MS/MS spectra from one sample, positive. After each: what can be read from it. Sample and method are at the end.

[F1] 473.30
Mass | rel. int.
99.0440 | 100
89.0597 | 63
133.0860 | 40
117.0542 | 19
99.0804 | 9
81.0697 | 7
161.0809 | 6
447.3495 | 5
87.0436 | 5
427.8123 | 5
By mass alone: 161.0809 C7H13O4+, 133.0860 C6H13O3+, 117.0542 C5H9O3+, 99.0804 C6H11O+, 99.0440 C5H7O2+, 89.0597 C4H9O2+, 81.0697 C6H9+. Often a marker: 133.0860 (polyethylene glycol unit), 89.0597 (polyethylene glycol unit); isomers are possible. Eluted at 6.4 min.

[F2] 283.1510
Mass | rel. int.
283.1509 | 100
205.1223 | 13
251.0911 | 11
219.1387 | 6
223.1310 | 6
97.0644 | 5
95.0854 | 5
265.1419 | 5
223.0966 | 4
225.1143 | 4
By mass alone: 95.0854 C7H11+. Eluted at 6.4 min.

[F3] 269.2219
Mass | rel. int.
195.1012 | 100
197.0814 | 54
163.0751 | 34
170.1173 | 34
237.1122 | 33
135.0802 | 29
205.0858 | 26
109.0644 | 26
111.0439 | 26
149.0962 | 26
By mass alone: 111.0439 C6H7O2+. Eluted at 6.4 min.

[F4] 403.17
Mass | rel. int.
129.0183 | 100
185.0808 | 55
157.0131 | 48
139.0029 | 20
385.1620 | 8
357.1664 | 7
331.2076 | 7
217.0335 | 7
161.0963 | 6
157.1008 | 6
By mass alone: 157.1008 C12H13+, 129.0183 C5H5O4+. Eluted at 6.4 min.

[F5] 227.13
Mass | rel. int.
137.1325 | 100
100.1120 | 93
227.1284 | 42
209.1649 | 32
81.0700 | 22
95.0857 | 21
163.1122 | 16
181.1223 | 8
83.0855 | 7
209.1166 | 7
By mass alone: 163.1122 C11H15O+, 137.1325 C10H17+, 100.1120 C6H14N+, 95.0857 C7H11+, 83.0855 C6H11+, 81.0700 C6H9+. Eluted at 6.4 min.

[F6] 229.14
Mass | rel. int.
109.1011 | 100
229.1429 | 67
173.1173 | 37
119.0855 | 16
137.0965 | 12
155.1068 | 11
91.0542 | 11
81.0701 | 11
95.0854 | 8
Unknown. Eluted at 6.7 min.

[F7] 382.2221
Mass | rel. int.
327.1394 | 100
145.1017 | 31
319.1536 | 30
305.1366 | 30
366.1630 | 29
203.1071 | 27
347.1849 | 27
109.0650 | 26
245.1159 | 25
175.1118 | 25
By mass alone: 145.1017 C11H13+, 109.0650 C7H9O+. Eluted at 6.7 min.

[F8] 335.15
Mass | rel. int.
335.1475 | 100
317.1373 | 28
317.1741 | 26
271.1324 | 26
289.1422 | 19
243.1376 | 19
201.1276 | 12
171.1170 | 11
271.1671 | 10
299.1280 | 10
By mass alone: 171.1170 C13H15+. Eluted at 6.8 min.

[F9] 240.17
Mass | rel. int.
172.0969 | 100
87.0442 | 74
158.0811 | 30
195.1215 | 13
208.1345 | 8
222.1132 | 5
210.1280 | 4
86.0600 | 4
By mass alone: 87.0442 C4H7O2+. Eluted at 6.9 min.

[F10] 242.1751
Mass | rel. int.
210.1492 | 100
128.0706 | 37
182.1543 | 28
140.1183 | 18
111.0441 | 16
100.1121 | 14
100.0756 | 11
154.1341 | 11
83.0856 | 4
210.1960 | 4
By mass alone: 128.0706 C6H10NO2+, 111.0441 C6H7O2+, 100.1121 C6H14N+, 100.0756 C5H10NO+. Eluted at 7.0 min.

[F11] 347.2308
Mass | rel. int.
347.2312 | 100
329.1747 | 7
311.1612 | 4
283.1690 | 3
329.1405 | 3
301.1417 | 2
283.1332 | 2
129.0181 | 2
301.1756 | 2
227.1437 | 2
No confident match or formula. Eluted at 7.0 min.

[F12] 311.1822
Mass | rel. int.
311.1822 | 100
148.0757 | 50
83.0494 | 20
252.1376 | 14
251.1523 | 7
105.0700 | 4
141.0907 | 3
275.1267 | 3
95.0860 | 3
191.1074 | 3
By mass alone: 105.0700 C8H9+, 95.0860 C7H11+, 83.0494 C5H7O+. Eluted at 7.0 min.

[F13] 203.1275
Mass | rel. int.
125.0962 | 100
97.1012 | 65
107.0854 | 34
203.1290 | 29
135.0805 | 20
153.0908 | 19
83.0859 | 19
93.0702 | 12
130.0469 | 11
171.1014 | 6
By mass alone: 125.0962 C8H13O+, 97.1012 C7H13+, 83.0859 C6H11+. Eluted at 7.1 min.

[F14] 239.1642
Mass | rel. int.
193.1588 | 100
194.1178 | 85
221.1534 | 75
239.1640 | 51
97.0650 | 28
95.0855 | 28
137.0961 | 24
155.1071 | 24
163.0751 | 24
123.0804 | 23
By mass alone: 155.1071 C9H15O2+, 137.0961 C9H13O+, 123.0804 C8H11O+, 97.0650 C6H9O+, 95.0855 C7H11+. Eluted at 7.2 min.

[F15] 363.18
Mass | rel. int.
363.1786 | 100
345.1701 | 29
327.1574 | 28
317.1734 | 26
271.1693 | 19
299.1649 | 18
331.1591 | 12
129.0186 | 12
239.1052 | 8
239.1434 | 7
By mass alone: 129.0186 C5H5O4+. Eluted at 7.2 min.

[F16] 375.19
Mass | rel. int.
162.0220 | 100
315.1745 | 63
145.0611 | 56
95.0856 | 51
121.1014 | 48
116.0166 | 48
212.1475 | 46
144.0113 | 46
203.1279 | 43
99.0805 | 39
By mass alone: 145.0611 C5H9N2O3+, 121.1014 C9H13+, 99.0805 C6H11O+, 95.0856 C7H11+. Eluted at 7.3 min.

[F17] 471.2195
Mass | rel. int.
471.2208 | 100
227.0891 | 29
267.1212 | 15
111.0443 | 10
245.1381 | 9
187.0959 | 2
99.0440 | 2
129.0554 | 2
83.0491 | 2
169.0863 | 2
By mass alone: 169.0863 C9H13O3+, 111.0443 C6H7O2+, 99.0440 C5H7O2+, 83.0491 C5H7O+. Eluted at 7.3 min.

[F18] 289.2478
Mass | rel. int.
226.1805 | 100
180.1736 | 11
No confident match or formula. Eluted at 7.4 min.

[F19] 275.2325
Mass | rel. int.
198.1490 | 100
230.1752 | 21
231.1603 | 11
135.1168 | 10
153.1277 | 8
Not annotated. Eluted at 7.5 min.

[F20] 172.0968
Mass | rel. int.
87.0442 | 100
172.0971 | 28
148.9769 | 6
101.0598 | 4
By mass alone: 87.0442 C4H7O2+. Eluted at 7.5 min.

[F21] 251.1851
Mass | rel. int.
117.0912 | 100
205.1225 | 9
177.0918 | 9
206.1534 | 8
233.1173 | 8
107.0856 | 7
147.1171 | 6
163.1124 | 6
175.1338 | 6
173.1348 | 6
By mass alone: 117.0912 C6H13O2+. Eluted at 7.5 min.

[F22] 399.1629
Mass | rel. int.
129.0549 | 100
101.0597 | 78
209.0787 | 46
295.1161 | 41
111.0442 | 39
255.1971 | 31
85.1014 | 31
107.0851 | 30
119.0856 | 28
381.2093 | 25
By mass alone: 129.0549 C6H9O3+, 119.0856 C9H11+, 111.0442 C6H7O2+, 107.0851 C8H11+, 101.0597 C5H9O2+, 85.1014 C6H13+. Eluted at 7.5 min.

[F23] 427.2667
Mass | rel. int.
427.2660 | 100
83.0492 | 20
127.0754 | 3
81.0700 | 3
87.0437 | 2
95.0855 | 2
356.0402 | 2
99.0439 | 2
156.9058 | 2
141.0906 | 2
By mass alone: 127.0754 C7H11O2+, 99.0439 C5H7O2+, 95.0855 C7H11+, 87.0437 C4H7O2+, 83.0492 C5H7O+, 81.0700 C6H9+. Eluted at 7.6 min.

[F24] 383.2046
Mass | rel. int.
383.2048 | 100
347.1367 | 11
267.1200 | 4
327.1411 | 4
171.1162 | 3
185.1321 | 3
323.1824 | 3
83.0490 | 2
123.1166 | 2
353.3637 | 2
By mass alone: 171.1162 C13H15+, 123.1166 C9H15+, 83.0490 C5H7O+. Eluted at 7.6 min.

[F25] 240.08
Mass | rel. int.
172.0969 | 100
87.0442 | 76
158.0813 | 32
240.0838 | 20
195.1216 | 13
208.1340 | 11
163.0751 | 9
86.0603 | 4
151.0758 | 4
By mass alone: 87.0442 C4H7O2+. Eluted at 7.6 min.

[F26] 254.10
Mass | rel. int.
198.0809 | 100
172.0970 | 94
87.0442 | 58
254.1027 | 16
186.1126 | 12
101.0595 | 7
By mass alone: 172.0970 C8H14NO3+, 101.0595 C5H9O2+, 87.0442 C4H7O2+. Eluted at 7.6 min.

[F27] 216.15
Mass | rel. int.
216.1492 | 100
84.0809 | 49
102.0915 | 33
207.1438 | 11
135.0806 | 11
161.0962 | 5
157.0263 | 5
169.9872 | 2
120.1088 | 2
By mass alone: 84.0809 C5H10N+. Often a marker: 84.0809 (lysine or pipecolate immonium); isomers are possible. Eluted at 7.7 min.

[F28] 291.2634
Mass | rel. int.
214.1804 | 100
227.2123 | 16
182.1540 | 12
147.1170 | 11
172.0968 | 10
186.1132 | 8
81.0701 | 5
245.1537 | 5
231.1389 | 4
Unknown. Eluted at 7.7 min.

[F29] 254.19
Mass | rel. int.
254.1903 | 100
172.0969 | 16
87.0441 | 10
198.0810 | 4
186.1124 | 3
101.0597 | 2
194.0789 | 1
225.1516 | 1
No confident match or formula. Eluted at 7.7 min.

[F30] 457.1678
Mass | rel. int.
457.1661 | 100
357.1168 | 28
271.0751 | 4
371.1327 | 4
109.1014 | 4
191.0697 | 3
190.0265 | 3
By mass alone: 109.1014 C8H13+. Eluted at 7.8 min.

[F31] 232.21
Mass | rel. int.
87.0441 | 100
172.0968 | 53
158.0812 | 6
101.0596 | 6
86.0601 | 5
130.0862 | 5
No confident match or formula. Eluted at 7.8 min.

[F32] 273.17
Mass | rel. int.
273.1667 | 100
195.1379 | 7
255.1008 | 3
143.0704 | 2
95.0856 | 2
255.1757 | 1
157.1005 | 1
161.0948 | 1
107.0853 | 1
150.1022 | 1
By mass alone: 150.1022 C8H12N3+, 143.0704 C7H11O3+, 107.0853 C8H11+, 95.0856 C7H11+. Eluted at 7.9 min.

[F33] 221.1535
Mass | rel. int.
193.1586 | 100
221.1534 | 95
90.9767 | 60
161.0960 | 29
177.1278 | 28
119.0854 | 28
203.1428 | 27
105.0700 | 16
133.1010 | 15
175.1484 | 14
By mass alone: 133.1010 C10H13+, 119.0854 C9H11+, 105.0700 C8H9+. Eluted at 8.0 min.

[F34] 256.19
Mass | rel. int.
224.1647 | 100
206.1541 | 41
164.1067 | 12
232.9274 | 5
Unassigned. Eluted at 8.0 min.

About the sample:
Source given for the study: environmental samples
Mass spectrometer: Q Exactive
Preparation in this study: Dissolved organic matter extracted by solid phase extraction (PPL); untargeted LC-MS/MS on a Q Exactive.
Extract: solid phase extraction PPL
Setting: coral reef incubation experiment
Material: coral reef dissolved organic matter (PPL extract)
Data set: Coral reef DOM - REACTOME Hawaii 2017
MassIVE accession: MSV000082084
